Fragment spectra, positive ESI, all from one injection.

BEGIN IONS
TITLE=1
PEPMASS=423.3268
81.070 25 C6H9+
109.100 30 C8H13+
119.085 14 C9H11+
149.130 16
164.082 26 C10H12O2+•
165.091 100 C10H13O2+
177.094 23
205.122 31 C13H17O2+
205.194 17 C15H25+
271.246 15
END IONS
Ion formula probably C29H43O2+. Observed at 8.7 min.
Possible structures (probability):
Vatiquinone, CC(C)=CCCC(C)=CCCC(C)=CCCC(C)(O)CCC1=C(C)C(=O)C(C)=C(C)C1=O as [M+H-H2O]+ (0.17)
CC(C)=CCCC(C)=CC=CC(C)=CCCC1(C)CCc2c(C)c(O)c(C)c(C)c2O1 as [M+H]+ (0.06)
none of these (0.77)

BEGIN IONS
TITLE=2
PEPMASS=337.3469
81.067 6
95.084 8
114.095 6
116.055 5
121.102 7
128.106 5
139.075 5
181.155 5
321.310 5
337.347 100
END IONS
Ion formula probably C23H45O+. This scan alone may not settle the call. Observed at 8.6 min.

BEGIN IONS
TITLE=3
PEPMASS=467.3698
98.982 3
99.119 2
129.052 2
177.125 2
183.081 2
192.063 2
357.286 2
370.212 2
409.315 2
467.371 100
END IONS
Ion formula probably C26H52NaO5+. This ion alone may not settle the call. Observed at 8.7 min.

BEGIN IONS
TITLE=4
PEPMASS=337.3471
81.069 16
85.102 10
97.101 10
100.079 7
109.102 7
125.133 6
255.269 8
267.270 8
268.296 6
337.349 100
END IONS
Low-mass fragments fit 125.133 C9H17+, 109.102 C8H13+, 97.101 C7H13+, 85.102 C6H13+, 81.069 C6H9+. Observed at 8.7 min.

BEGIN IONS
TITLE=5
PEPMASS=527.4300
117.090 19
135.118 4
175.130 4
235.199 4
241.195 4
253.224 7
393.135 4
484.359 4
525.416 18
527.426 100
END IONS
Ion formula probably C31H59O6+. Observed at 8.8 min.

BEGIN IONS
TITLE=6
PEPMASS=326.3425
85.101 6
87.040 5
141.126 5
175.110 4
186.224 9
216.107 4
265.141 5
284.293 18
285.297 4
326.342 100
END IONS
Ion formula probably C21H44NO+. Observed at 8.4 min.

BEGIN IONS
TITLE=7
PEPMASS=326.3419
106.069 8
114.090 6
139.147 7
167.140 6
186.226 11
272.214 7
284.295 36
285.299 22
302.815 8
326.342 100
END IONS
Ion formula probably C21H44NO+. Observed at 8.4 min.

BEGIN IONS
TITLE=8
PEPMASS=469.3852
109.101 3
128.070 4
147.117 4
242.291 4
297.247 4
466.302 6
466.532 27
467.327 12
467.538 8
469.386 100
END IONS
Ion formula probably C26H54NaO5+. This ion alone may not settle the call. Observed at 8.5 min.

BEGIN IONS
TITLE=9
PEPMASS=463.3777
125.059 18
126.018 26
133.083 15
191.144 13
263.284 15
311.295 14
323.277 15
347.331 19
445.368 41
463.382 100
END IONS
Neutral losses: H2O to 445.368. Low-mass fragments fit 126.018 C5H4NO3+. Observed at 8.5 min.

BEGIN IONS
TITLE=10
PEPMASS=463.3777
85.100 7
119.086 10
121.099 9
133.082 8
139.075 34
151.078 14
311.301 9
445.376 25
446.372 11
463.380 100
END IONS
Ion formula probably C29H51O4+. This scan alone may not settle the call. Observed at 8.5 min.

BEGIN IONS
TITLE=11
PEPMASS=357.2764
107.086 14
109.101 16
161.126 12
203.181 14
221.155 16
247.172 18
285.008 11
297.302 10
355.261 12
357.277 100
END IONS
Ion formula probably C24H37O2+. This scan alone may not settle the call. Observed at 8.9 min.

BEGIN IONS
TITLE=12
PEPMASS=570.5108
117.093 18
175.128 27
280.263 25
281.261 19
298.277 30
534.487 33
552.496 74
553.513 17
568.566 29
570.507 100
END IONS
Ion formula probably C34H68NO5+. Observed at 8.9 min.

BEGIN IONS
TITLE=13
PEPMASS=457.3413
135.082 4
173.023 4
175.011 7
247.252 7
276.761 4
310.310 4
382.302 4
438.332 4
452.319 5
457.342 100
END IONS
Ion formula probably C28H45N2O3+. This scan alone may not settle the call. Observed at 8.8 min.

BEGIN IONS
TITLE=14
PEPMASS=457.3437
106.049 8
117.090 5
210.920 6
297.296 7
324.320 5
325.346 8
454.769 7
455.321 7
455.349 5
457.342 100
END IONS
Ion formula probably C28H45N2O3+. This scan alone may not settle the call. Observed at 8.8 min.

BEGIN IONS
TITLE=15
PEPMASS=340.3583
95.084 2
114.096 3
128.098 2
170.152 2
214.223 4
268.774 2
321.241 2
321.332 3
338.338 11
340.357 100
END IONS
Ion formula probably C22H46NO+. This scan alone may not settle the call. Observed at 8.9 min.

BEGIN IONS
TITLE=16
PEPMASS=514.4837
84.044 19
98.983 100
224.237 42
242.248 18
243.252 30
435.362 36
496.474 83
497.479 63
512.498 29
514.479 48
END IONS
Ion formula probably C31H64NO4+. Some main peaks are unassigned, so the spectrum may be mixed. Observed at 8.9 min.

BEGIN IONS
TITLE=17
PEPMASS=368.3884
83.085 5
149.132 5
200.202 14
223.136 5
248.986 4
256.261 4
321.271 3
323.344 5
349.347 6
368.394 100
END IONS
Low-mass fragments fit 149.132 C11H17+, 83.085 C6H11+. Observed at 8.9 min.

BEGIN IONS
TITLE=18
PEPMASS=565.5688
117.091 26 C6H13O2+
204.156 14
281.294 19 C18H37N2+
282.281 100
283.283 31
309.324 17 C20H41N2+
310.310 88 C20H40NO+
311.318 13
327.337 12 C20H43N2O+
565.567 52 C36H73N2O2+ (precursor)
END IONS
Ion formula probably C36H73N2O2+. This scan alone may not settle the call. Observed at 8.9 min.
Possible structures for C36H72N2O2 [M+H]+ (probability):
N-[2-(hexadecanoylamino)ethyl]octadecanamide, CCCCCCCCCCCCCCCCCC(=O)NCCNC(=O)CCCCCCCCCCCCCCC (0.27)
N-[4-(hexadecanoylamino)butyl]hexadecanamide, CCCCCCCCCCCCCCCC(=O)NCCCCNC(=O)CCCCCCCCCCCCCCC (0.13)
none of these (0.60)

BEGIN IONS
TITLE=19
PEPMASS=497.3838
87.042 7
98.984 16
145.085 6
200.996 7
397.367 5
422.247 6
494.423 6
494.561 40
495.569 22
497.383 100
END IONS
Unassigned. Observed at 8.6 min.

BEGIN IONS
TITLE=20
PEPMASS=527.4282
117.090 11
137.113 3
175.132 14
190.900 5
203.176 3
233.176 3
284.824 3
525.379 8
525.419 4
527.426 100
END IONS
Unknown. Observed at 8.7 min.

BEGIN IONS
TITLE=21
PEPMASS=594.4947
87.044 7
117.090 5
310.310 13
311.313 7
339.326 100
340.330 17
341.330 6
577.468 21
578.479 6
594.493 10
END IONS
Likely formula C32H64O8 ([M+NH4]+, ion C32H68NO8+). Some main peaks are unassigned, so the spectrum may be mixed. Observed at 8.6 min.

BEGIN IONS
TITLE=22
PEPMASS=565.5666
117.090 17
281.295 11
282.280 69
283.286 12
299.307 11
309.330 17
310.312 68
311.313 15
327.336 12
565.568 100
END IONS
Ion formula probably C36H73N2O2+. Observed at 9.0 min.

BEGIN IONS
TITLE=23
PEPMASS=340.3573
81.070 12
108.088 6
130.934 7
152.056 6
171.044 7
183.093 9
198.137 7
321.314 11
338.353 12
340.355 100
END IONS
Ion formula probably C22H46NO+. This scan alone may not settle the call. Observed at 8.9 min.

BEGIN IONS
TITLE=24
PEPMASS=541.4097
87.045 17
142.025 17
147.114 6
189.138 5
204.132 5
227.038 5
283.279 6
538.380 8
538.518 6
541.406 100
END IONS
Unassigned. Observed at 8.6 min.

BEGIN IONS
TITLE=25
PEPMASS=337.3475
81.071 16 C6H9+
83.086 3 C6H11+
85.101 9 C6H13+
95.085 4 C7H11+
133.083 2
141.164 2 C10H21+
267.268 4 C18H35O+ loss of C5H10
298.255 2
321.318 4
337.346 100 C23H45O+ (precursor)
END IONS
Likely formula C23H44O ([M+H]+, ion C23H45O+). This scan alone may not settle the call. Observed at 8.6 min.
Possible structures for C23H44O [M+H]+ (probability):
tricos-14-en-2-one, CCCCCCCCC=CCCCCCCCCCCCC(C)=O (0.04)
CCCCCCC=CCCCCC(=O)CCCCCCCCCC (in silico) (0.03)
none of these (0.93)

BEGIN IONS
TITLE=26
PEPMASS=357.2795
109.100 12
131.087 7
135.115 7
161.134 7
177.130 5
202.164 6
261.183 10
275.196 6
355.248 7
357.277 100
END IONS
Composition C24H37O2+; not identified further. Observed at 8.9 min.

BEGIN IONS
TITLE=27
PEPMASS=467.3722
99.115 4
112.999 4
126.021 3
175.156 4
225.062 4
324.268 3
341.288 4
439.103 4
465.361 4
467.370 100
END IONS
Ion formula probably C26H52NaO5+. This ion alone may not settle the call. Observed at 8.7 min.

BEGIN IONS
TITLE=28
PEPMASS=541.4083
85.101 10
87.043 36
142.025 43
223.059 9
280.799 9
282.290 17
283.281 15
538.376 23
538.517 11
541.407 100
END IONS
Ion formula probably C29H58NaO7+. This ion alone may not settle the call. Observed at 8.6 min.

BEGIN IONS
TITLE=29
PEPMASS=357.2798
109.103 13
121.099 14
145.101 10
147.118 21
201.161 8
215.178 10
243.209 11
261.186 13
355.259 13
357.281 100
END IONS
Low-mass fragments fit 145.101 C11H13+. Observed at 8.9 min.

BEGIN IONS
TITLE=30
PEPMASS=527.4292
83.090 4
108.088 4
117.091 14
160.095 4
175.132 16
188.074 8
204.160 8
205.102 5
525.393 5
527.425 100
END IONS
Low-mass fragments fit 117.091 C6H13O2+. Observed at 8.7 min.

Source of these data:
Organism or sample type: Homo sapiens
MS platform: maXis impact HD
Material: stool (fecal swab)
Method: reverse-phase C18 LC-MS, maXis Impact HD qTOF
Extract: 90% ethanol-water
Project: American Gut Phase 1 - Metabolomics
